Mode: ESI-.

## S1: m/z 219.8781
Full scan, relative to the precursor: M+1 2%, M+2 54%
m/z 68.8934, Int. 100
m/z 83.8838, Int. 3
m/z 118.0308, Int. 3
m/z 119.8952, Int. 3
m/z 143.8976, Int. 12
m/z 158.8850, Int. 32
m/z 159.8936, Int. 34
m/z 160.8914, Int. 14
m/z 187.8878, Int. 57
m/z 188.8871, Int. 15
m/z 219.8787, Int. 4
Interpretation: Likely inorganic or metal-containing ion. (p = 0.80). Eluted at 1053 s. Energy setting: 21.5.

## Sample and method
Sample origin: Solanum lycopersicum
Acquired on: Thermo Q Exactive Plus Orbitrap
Sample: treatment: hypoxia (48 h waterlogging); strain: Moneymaker; material: roots; method: C30 reversed phase, negative mode; extract: isopropanol/chloroform/methanol lipid extraction
Study: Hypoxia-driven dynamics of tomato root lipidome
